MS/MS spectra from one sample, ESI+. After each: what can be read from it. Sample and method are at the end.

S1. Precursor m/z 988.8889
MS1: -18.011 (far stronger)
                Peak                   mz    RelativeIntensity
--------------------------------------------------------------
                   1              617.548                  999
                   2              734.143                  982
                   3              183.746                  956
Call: Best ion formula, uncertain: C62H118NO7+. This ion alone may not settle the call. Much of the strong signal is not assigned to this ion. tR 1251 s. Collision energy 30.

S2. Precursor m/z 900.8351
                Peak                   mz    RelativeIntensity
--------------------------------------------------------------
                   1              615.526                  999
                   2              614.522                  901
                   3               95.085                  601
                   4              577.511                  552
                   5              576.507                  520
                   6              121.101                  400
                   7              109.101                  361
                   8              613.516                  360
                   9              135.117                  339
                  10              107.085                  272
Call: Best ion formula, uncertain: C58H110NO5+. tR 1252 s. Collision energy 30.

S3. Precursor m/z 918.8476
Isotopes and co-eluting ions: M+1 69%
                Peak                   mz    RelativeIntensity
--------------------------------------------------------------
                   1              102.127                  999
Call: The ion is C58H112NO6+. Likely class: Glycerolipids. tR 1252 s. Collision energy 30.

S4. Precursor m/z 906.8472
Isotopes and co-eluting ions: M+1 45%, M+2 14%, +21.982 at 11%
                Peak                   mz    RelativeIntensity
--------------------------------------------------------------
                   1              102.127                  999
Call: The ion is C57H112NO6+. This scan alone may not settle the call. tR 1252 s. Collision energy 30.

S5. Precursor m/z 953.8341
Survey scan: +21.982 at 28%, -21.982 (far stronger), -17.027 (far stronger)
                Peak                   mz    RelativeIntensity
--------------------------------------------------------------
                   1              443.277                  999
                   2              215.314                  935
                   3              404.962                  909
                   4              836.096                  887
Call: Best ion formula, uncertain: C61H110NO6+. What was isolated is the M+1 isotope of that ion. tR 1252 s. Collision energy 30.

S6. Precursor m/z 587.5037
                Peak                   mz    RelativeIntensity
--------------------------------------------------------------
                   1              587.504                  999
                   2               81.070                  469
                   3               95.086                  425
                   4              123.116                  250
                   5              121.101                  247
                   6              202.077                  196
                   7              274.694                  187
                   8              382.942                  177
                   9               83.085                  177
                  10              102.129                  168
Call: Best ion formula, uncertain: C38H67O4+. tR 1253 s. Collision energy 30.
Peak formulas, by exact mass: m/z 81.070 C6H9+; m/z 83.085 C6H11+; m/z 95.086 C7H11+; m/z 121.101 C9H13+; m/z 123.116 C9H15+; m/z 587.504 C38H67O4+ precursor

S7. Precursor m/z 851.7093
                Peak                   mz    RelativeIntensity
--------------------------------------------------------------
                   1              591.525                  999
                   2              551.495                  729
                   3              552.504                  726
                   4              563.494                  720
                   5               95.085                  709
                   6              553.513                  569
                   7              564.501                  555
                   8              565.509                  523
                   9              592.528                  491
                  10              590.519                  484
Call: Best ion formula, uncertain: C53H96NaO6+. This scan alone may not settle the call. tR 1253 s. Collision energy 30.

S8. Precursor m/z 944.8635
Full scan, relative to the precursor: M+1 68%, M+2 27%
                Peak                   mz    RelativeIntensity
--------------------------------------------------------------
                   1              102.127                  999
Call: The ion is C60H114NO6+. This scan alone may not settle the call. tR 1254 s. Collision energy 30.

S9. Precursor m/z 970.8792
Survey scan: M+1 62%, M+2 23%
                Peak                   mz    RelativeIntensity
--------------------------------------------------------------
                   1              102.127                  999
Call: Best ion formula, uncertain: C62H116NO6+. tR 1254 s. Collision energy 30.

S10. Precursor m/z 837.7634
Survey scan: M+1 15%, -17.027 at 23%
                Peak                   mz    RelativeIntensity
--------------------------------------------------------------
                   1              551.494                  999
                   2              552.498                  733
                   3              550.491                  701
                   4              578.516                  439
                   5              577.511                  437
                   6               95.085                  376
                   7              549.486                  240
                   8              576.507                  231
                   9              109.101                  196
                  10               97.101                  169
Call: The ion is C51H101N2O6+. This ion alone may not settle the call. tR 1254 s. Collision energy 30.

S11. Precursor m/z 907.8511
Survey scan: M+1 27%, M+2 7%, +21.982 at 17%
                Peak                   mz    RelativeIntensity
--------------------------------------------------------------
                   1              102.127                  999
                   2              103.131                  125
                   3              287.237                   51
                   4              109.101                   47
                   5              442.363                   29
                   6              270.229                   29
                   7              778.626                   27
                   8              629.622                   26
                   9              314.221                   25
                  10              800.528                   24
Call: The ion is C57H112NO6+. What was isolated is the M+1 isotope of that ion. tR 1254 s. Collision energy 30.

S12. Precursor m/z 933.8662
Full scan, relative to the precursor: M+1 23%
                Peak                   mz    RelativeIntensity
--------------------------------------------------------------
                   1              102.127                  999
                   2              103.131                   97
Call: Best ion formula, uncertain: C59H114NO6+. What was isolated is the M+1 isotope of that ion. tR 1254 s. Collision energy 30.

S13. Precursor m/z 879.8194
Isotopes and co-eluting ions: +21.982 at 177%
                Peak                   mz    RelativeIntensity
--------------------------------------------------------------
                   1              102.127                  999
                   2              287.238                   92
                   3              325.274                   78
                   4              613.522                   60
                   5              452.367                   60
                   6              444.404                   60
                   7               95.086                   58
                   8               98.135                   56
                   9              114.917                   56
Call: Best ion formula, uncertain: C55H108NO6+. What was isolated is the M+1 isotope of that ion. tR 1254 s. Collision energy 30.

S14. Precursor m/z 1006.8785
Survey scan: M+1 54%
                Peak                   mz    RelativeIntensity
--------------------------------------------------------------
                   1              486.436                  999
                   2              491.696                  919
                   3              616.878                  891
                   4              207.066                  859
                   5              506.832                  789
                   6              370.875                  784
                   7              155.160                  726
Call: Best ion formula, uncertain: C65H116NO6+. This scan alone may not settle the call. Much of the strong signal is not assigned to this ion. tR 1254 s. Collision energy 30.

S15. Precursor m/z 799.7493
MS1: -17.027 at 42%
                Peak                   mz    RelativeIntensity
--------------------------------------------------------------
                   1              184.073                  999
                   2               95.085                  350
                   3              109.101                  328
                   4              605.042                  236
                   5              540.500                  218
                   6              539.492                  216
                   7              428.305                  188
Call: By mass alone: 109.101 C8H13+, 95.085 C7H11+. tR 1254 s. Collision energy 30.

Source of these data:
Organism or sample type: Caenorhabditis elegans
MS platform: Thermo Orbitrap ID-X Tribrid
Study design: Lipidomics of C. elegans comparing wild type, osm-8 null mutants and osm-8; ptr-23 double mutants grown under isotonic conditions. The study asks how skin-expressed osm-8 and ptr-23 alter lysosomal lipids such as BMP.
Genotype: wild type
Material: whole worms (day 1 adults)
Time: day 1 adult
Medium: NGM plates with OP50, 51 mM NaCl
Method: positive mode lipidomics, C18
Study: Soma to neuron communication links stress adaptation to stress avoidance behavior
